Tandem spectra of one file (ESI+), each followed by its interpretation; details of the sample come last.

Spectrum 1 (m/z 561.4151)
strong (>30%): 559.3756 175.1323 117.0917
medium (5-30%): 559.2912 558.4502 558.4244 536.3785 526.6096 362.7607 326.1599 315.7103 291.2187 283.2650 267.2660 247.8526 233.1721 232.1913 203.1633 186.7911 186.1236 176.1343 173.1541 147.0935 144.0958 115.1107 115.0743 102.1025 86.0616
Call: Best ion formula, uncertain: C34H57O6+. Confidence 0.60. Eluted at 8.6 min.
Assigned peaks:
  267.2660 C18H35O+
  203.1633 C11H23O3+
  175.1323 C9H19O3+
  173.1541 C10H21O2+
  117.0917 C6H13O2+
  115.1107 C7H15O+
  115.0743 C6H11O2+

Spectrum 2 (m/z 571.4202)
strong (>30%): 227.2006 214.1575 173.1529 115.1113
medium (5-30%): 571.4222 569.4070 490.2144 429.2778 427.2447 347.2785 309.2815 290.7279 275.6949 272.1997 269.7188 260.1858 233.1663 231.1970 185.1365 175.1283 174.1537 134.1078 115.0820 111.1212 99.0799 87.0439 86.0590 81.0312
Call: Small ions: 87.0439 C4H7O2+, 86.0590 C4H8NO+. Eluted at 8.6 min.

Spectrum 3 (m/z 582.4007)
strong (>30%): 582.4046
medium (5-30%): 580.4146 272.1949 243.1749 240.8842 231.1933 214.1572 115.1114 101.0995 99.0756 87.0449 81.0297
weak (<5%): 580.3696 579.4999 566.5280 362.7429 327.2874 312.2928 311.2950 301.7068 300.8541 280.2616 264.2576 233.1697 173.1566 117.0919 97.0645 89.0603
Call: Small ions: 89.0603 C4H9O2+, 87.0449 C4H7O2+. Eluted at 8.6 min.

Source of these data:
Mass spectrometer: maXis
Study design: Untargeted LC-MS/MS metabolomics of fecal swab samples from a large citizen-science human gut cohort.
Sample metadata: run type: blank
Data set: AmericanGut3K dataset
Keywords: Fecal
